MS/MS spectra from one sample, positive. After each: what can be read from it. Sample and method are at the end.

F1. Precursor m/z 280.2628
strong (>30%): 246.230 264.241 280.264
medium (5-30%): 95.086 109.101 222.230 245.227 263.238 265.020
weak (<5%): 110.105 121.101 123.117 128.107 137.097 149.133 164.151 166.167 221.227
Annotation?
Peaks explained: 263.238 C18H31O+, 245.227 C18H29+. Tentative composition C18H34NO+. It comes off at 745 s.

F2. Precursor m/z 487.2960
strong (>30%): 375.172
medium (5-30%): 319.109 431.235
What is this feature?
Main product ions: 431.235 C25H36O4P+, 375.172 C21H28O4P+, 319.109 C17H20O4P+. Tentatively CC(C)(C)c1cc2c(c(C(C)(C)C)c1)OP(=O)(O)Oc1c(cc(C(C)(C)C)cc1C(C)(C)C)C2 (C29H43O4P, [M+H]+). It comes off at 746 s.
Chance of each structure for C29H43O4P [M+H]+: CC(C)(C)c1cc2c(c(C(C)(C)C)c1)OP(=O)(O)Oc1c(cc(C(C)(C)C)cc1C(C)(C)C)C2 0.54; CC(C)(C)c1ccc2c(C(C)(C)C)c1Cc1c(C(C)(C)C)ccc(c1C(C)(C)C)OP(=O)(O)O2 0.04; COP1(=O)Oc2c(cc(C(C)(C)C)cc2C(C)(C)C)-c2cc(C(C)(C)C)cc(C(C)(C)C)c2O1 0.04; CC(C)(C)c1cc2c(c(C(C)(C)C)c1)Cc1c(cc(C(C)(C)C)cc1C(C)(C)C)OP(=O)(O)O2 0.04; none of these 0.34

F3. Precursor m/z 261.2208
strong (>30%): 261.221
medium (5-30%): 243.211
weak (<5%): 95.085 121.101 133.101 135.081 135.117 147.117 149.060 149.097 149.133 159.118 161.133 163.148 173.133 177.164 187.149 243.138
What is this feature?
Peaks explained: 243.211 C18H27+, 163.148 C12H19+, 149.133 C11H17+, 147.117 C11H15+, 135.117 C10H15+, 121.101 C9H13+. A weak lead: FA 18:3, C18H30O2, [M+H-H2O]+. It comes off at 759 s.

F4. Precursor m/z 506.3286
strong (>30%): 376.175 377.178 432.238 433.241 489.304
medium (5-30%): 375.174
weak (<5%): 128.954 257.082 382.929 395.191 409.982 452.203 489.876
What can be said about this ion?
Candidate ion formulas, none certain: C29H48NO4S+ (score 0.49, explains 51%); C23H49NNaO9+ (score 0.09, explains 51%). Mass differences fit NH3 to 489.304. It comes off at 763 s.

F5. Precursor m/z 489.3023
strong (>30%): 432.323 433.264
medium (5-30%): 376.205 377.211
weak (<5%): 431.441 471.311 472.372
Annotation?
Tentative composition C29H44O4P+. What was isolated is the M+2 isotope of that ion. It comes off at 768 s.

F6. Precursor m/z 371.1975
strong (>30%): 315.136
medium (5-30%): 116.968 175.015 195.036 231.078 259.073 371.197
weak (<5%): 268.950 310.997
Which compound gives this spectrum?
Candidate ion formulas, none certain: C19H32O5P+ (score 0.32, explains 79%). Mass differences fit C4H8 to 315.136. It comes off at 771 s.

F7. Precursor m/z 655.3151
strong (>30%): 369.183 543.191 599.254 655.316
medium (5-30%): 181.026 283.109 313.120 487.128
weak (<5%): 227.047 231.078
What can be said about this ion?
Candidate ion formulas, none certain: C40H44N2NaO5+ (score 0.15, explains 100%). Mass differences fit C4H8 to 599.254. It comes off at 775 s.

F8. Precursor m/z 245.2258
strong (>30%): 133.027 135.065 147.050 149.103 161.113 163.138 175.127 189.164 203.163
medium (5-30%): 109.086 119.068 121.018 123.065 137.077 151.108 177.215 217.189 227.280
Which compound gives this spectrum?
Ion formula C18H29+; adduct and structure open. A better scan would help confirm this. Much of the strong signal is not assigned to this ion. It comes off at 780 s.

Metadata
Source: Homo sapiens
Instrument: LTQ Orbitrap Velos
Material: Calu-3 2B4 cells
Time: 12 hours
Method: lipidomics, positive mode
Treatment: MERS-CoV delta35 mutant infection
Title: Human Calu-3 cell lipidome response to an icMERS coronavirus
